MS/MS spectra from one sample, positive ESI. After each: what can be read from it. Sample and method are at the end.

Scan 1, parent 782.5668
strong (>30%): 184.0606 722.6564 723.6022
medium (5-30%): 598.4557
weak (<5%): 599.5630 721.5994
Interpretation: Probably PC 36:4, C44H80NO8P, as [M+H]+. (p = 0.82). Retention 53.8 min.
Peak formulas, by exact mass: 184.0606 C8H10NO4+

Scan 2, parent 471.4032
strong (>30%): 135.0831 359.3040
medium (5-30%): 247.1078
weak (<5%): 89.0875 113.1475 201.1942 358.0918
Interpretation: Tentative composition C28H55O5+. This scan alone may not settle the call. Much of the strong signal is not assigned to this ion. Retention 54.3 min.

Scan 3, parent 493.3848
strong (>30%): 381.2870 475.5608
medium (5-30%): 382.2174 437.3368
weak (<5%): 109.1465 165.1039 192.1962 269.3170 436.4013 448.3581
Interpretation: Composition C28H54NaO5+; not identified further. This scan alone may not settle the call. Retention 54.3 min.

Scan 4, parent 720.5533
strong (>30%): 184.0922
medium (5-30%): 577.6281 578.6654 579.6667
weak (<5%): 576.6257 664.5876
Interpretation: Tentative composition C39H79NO8P+. This scan alone may not settle the call. Much of the strong signal is not assigned to this ion. Retention 54.4 min.

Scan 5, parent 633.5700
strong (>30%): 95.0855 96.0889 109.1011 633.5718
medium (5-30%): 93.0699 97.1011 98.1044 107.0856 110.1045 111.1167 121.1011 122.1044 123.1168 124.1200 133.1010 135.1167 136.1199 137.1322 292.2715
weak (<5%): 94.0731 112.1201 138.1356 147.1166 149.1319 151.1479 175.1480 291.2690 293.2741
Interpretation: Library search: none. Formula: undetermined. Low-mass fragments fit 137.1322 C10H17+, 135.1167 C10H15+, 133.1010 C10H13+, 123.1168 C9H15+, 121.1011 C9H13+, 111.1167 C8H15+, 109.1011 C8H13+, 107.0856 C8H11+, 97.1011 C7H13+, 95.0855 C7H11+, 93.0699 C7H9+. Retention 54.4 min.

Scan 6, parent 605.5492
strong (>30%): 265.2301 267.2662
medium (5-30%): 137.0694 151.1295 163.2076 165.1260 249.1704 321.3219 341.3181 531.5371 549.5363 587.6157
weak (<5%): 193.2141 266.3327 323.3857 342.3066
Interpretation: Composition C39H73O4+; not identified further. This scan alone may not settle the call. Retention 54.5 min.

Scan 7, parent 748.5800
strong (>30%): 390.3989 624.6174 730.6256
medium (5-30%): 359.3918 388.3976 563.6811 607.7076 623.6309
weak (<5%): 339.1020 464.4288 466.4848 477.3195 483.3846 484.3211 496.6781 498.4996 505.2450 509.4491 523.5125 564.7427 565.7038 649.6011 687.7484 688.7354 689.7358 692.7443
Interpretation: Tentative composition C41H83NO8P+. This scan alone may not settle the call. Much of the strong signal is not assigned to this ion. Retention 54.5 min.

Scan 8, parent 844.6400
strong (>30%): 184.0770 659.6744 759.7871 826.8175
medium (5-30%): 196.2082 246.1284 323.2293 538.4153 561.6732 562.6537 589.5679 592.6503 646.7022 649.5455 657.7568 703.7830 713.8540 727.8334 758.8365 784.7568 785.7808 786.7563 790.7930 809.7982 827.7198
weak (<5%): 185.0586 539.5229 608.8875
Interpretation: Tentative composition C47H91NO9P+. Much of the strong signal is not assigned to this ion. Retention 54.6 min.

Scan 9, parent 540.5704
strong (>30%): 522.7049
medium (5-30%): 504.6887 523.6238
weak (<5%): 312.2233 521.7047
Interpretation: Composition C35H74NO2+; not identified further. This scan alone may not settle the call. Retention 54.6 min.

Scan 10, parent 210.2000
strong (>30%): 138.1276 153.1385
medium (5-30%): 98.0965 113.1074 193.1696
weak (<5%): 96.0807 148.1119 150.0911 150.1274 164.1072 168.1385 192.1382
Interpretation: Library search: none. Formula: undetermined. Retention 54.6 min.

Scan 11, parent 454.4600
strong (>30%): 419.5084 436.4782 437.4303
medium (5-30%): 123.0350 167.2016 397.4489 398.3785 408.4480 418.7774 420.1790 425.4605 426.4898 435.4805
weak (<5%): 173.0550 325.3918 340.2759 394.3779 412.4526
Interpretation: Composition C29H60NO2+; not identified further. This scan alone may not settle the call. Much of the strong signal is not assigned to this ion. Retention 54.7 min.

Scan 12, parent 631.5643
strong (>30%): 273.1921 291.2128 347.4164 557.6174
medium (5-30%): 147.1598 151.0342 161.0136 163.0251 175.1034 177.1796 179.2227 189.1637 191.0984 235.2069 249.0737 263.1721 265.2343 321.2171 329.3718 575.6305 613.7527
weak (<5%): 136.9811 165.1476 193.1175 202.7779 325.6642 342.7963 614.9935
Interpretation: Composition C41H75O4+; not identified further. This scan alone may not settle the call. Retention 55.0 min.

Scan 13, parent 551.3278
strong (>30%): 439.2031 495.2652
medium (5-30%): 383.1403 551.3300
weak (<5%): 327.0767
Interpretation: Tentatively bis(2,4-ditert-butylphenyl) phenyl phosphate, CC(C)(C)c1ccc(OP(=O)(Oc2ccccc2)Oc2ccc(C(C)(C)C)cc2C(C)(C)C)c(C(C)(C)C)c1 or a related isomer (C34H47O4P, [M+H]+). Class: Organic phosphoric acids and derivatives. (p = 0.52). Retention 55.1 min.
Peak formulas, by exact mass: 551.3300 precursor | 495.2652 C30H40O4P+ loss of C4H8 | 439.2031 C26H32O4P+ | 383.1403 C22H24O4P+
Candidates for C34H47O4P [M+H]+, with the chance of each: bis(2,4-ditert-butylphenyl) phenyl phosphate, CC(C)(C)c1ccc(OP(=O)(Oc2ccccc2)Oc2ccc(C(C)(C)C)cc2C(C)(C)C)c(C(C)(C)C)c1 0.34 | something else 0.66

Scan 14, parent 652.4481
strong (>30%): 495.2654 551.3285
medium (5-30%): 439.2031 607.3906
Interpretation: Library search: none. Candidate ion formulas, none certain: C40H63NO4P+, score 0.12. Mass differences fit C2H7N to 607.3906. Retention 55.1 min.

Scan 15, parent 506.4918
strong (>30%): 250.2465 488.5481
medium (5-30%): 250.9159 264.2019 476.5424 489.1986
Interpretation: Tentative composition C33H64NO2+. Much of the strong signal is not assigned to this ion. Retention 55.2 min.

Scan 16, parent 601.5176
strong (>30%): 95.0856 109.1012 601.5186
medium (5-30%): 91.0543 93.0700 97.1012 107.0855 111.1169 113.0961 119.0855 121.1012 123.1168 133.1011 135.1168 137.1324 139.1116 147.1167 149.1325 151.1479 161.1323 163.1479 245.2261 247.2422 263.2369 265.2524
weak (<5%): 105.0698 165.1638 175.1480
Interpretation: Likely formula C39H70O5 ([M+H-H2O]+, ion C39H69O4+). (p = 0.83). Retention 55.2 min.
Peak formulas, by exact mass: 601.5186 precursor | 265.2524 C18H33O+ | 263.2369 C18H31O+ | 247.2422 C18H31+ | 245.2261 C18H29+ | 175.1480 C13H19+ | 165.1638 C12H21+ | 163.1479 C12H19+ | 161.1323 C12H17+ | 151.1479 C11H19+ | 149.1325 C11H17+ | 147.1167 C11H15+ | 139.1116 C9H15O+ | 137.1324 C10H17+ | 135.1168 C10H15+ | 133.1011 C10H13+ | 123.1168 C9H15+ | 121.1012 C9H13+ | 119.0855 C9H11+ | 113.0961 C7H13O+ | 111.1169 C8H15+ | 109.1012 C8H13+ | 107.0855 C8H11+ | 105.0698 C8H9+ | 97.1012 C7H13+ | 95.0856 C7H11+ | 93.0700 C7H9+ | 91.0543 C7H7+

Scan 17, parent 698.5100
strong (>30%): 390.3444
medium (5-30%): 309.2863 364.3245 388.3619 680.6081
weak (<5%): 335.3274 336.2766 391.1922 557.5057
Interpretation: Composition C39H73NO7P+; not identified further. This scan alone may not settle the call. Retention 55.2 min.

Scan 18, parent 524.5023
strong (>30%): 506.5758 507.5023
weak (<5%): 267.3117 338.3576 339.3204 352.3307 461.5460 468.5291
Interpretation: Tentative composition C33H66NO3+. This scan alone may not settle the call. Retention 55.2 min.

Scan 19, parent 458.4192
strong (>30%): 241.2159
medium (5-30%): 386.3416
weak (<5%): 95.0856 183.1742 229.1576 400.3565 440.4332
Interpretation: Likely formula C27H52O4 ([M+NH4]+, ion C27H56NO4+). Class: Fatty Acyls. (p = 0.85). Retention 55.4 min.
Peak formulas, by exact mass: 241.2159 C15H29O2+
Candidates for C27H52O4 [M+NH4]+, with the chance of each: 2-dodecanoyloxypropyl dodecanoate, CCCCCCCCCCCC(=O)OCC(C)OC(=O)CCCCCCCCCCC 0.30 | 3-dodecanoyloxypropyl dodecanoate, CCCCCCCCCCCC(=O)OCCCOC(=O)CCCCCCCCCCC 0.07 | something else 0.63

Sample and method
Organism: Homo sapiens
Instrument: LTQ Orbitrap Velos
Study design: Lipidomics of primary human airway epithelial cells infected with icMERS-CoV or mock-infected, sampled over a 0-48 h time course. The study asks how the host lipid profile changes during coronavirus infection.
Time: 36 h
Material: primary human airway epithelial cells
Treatment: mock infection
Method: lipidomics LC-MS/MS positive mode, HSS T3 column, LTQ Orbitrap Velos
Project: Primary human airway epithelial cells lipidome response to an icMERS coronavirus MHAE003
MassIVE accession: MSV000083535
